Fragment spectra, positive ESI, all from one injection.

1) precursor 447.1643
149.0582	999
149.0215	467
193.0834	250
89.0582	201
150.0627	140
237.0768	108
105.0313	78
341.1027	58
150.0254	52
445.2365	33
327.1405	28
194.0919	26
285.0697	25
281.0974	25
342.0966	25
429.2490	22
Best ion formula, uncertain: C23H27O9+. Likely class: Benzene and substituted derivatives. A better scan would help confirm this. Retention 4.4 min.
Peak assignments: 89.0582 C4H9O2+ | 149.0215 C8H5O3+ | 149.0582 C9H9O2+
Candidates for C23H26O9 [M+H]+, with the chance of each: O=C(OCCOCCOCCOCCOC(=O)c1ccccc1C(=O)O)c1ccccc1 (in silico) 10% | O=C(OCCOCCOC(=O)c1ccccc1C(=O)OCCOCCO)c1ccccc1 (in silico) 5% | something else 85%

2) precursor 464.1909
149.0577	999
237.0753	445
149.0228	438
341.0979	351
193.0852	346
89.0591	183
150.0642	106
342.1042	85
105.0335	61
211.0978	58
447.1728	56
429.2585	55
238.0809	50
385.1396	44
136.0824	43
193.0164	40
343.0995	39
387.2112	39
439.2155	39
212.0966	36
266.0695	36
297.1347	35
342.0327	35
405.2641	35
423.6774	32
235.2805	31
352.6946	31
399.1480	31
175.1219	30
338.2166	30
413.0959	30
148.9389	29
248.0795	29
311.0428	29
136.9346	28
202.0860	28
Likely formula C23H26O9 ([M+NH4]+, ion C23H30NO9+). Likely class: Benzene and substituted derivatives. A better scan would help confirm this. Retention 4.5 min.
Peak assignments: 89.0591 C4H9O2+ | 105.0335 C7H5O+ | 149.0228 C8H5O3+ | 149.0577 C9H9O2+ | 193.0852 C11H13O3+ | 237.0753 C12H13O5+
Candidates for C23H26O9 [M+NH4]+, with the chance of each: O=C(OCCOCCOC(=O)c1ccccc1C(=O)OCCOCCO)c1ccccc1 (in silico) 20% | something else 80%

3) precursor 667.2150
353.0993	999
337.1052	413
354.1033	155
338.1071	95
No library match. Tentative formulas, best first: C38H35O11+ 0.46. Retention 4.5 min.

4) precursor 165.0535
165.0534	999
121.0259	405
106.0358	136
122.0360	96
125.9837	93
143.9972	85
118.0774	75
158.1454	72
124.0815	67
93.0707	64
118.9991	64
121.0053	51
Ion formula C9H9O3+; adduct and structure open. A better scan would help confirm this. Retention 4.5 min.

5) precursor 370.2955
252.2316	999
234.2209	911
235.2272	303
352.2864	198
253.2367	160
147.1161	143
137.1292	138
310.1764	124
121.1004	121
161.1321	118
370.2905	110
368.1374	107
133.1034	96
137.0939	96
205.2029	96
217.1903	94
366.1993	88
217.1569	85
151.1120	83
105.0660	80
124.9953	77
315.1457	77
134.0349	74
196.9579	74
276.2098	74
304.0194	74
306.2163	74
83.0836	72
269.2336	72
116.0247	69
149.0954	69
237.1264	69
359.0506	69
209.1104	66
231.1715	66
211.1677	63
Best ion formula, uncertain: C21H40NO4+. Retention 4.5 min.
Peak assignments: 121.1004 C9H13+ | 147.1161 C11H15+ | 149.0954 C10H13O+ | 161.1321 C12H17+ | 211.1677 C13H23O2+ | 234.2209 C16H28N+ | 252.2316 C16H30NO+ | 370.2905 C21H40NO4+ (precursor)

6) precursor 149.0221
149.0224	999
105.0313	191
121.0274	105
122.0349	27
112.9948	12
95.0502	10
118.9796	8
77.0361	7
Ion formula C8H5O3+; adduct and structure open. A better scan would help confirm this. Retention 4.5 min.

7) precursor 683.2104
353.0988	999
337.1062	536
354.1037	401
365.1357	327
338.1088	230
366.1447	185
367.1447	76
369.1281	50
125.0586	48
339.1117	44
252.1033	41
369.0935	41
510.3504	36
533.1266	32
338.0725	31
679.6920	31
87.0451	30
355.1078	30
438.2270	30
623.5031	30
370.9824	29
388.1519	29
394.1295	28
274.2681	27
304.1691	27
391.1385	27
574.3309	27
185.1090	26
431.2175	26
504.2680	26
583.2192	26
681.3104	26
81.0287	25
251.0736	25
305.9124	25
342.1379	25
Best ion formula, uncertain: C36H36NaO12+. A better scan would help confirm this. Retention 4.6 min.
Peak assignments: 125.0586 C7H9O2+ | 365.1357 C22H21O5+ | 366.1447 C22H22O5+• | 369.1281 C19H22NaO6+

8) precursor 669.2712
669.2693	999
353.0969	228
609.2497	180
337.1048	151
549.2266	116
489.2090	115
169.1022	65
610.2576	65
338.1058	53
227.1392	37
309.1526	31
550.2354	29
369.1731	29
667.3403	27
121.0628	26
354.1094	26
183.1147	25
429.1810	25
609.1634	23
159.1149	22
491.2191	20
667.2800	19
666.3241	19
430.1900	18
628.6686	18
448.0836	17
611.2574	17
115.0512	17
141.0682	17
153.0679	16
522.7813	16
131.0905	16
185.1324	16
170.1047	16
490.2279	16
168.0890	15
Best ion formula, uncertain: C30H46NaO15+. Retention 4.6 min.
Peak assignments: 141.0682 C11H9+ | 153.0679 C12H9+ | 159.1149 C12H15+ | 183.1147 C14H15+ | 227.1392 C14H20NaO+ | 309.1526 C13H25O8+ | 337.1048 C20H17O5+ | 369.1731 C15H29O10+ | 491.2191 C24H36NaO9+ | 669.2693 C30H46NaO15+ (precursor)

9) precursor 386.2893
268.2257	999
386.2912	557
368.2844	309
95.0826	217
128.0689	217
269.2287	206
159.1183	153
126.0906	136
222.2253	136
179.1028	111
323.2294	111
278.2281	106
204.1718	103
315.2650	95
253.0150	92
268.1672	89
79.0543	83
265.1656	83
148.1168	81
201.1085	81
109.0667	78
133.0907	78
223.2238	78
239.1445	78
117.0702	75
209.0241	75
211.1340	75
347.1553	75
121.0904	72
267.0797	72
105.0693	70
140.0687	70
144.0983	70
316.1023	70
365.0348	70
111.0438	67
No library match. Formula: undetermined. Low-mass fragments fit 126.0906 C7H12NO+, 111.0438 C6H7O2+, 105.0693 C8H9+, 79.0543 C6H7+. Retention 4.6 min.

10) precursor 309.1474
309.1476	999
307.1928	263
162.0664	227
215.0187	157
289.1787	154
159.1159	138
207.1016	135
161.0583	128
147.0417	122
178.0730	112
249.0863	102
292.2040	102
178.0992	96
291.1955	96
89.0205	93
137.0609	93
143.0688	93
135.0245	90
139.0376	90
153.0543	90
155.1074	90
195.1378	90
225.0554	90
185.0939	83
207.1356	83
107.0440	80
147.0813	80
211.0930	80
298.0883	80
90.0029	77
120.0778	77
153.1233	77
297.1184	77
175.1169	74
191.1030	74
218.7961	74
Ion formula C20H21O3+; adduct and structure open. A better scan would help confirm this. Retention 4.7 min.

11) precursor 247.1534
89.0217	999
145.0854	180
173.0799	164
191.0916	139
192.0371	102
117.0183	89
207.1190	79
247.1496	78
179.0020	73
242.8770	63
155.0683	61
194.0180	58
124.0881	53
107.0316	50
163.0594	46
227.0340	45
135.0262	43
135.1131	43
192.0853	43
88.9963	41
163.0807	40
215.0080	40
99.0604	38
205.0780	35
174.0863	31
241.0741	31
Likely formula C12H22O5 ([M+H]+, ion C12H23O5+). A better scan would help confirm this. Retention 4.7 min.
Peak assignments: 89.0217 C3H5O3+ | 117.0183 C4H5O4+ | 145.0854 C7H13O3+ | 163.0594 C6H11O5+ | 173.0799 C8H13O4+ | 247.1496 C12H23O5+ (precursor)
Candidates for C12H22O5 [M+H]+, with the chance of each: butyl 2-(2-butoxy-2-oxoethoxy)acetate, CCCCOC(=O)COCC(=O)OCCCC 14% | dibutyl (s)-malate, CCCCOC(=O)CC(O)C(=O)OCCCC 9% | something else 77%

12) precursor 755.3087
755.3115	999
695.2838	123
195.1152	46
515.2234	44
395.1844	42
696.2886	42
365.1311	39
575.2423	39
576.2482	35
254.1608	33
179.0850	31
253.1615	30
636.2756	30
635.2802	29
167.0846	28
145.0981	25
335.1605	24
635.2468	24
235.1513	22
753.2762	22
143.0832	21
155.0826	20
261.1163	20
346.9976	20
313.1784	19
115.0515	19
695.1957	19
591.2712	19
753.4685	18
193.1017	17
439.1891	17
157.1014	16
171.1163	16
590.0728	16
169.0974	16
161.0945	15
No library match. Formula: undetermined. Mass differences fit C2H4O2 to 695.2838, C6H12O6 to 575.2423. Low-mass fragments fit 171.1163 C13H15+. Retention 4.8 min.

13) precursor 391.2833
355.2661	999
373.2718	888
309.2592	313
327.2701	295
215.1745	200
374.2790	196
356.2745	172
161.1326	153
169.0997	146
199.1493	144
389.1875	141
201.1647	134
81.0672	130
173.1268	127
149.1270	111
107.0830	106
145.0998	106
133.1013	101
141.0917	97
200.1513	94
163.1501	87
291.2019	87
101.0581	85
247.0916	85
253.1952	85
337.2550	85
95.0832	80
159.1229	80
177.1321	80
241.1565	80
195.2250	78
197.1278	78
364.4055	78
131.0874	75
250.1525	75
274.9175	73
Ion formula C24H39O4+; adduct and structure open. Retention 4.8 min.

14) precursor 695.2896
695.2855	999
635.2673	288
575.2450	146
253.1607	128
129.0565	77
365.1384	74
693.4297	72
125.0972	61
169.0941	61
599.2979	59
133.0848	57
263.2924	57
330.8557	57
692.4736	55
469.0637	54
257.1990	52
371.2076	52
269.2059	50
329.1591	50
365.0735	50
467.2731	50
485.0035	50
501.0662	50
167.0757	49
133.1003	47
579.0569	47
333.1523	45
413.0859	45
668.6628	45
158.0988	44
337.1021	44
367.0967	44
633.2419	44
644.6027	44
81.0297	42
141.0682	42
Ion formula C32H48NaO15+; adduct and structure open. A better scan would help confirm this. Retention 4.8 min.

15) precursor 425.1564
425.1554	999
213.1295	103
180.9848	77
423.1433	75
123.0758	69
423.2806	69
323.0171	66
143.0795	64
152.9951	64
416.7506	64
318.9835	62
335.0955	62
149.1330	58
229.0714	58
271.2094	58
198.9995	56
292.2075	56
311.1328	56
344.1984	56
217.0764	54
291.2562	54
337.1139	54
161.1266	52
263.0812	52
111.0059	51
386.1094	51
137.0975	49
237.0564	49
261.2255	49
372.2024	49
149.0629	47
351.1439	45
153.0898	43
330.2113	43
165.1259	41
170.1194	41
Best ion formula, uncertain: C22H26NaO7+. A better scan would help confirm this. Retention 4.8 min.

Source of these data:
Organism or sample type: Homo sapiens
Acquired on: maXis
Material: feces
Project: Danone fermentation study
Accession: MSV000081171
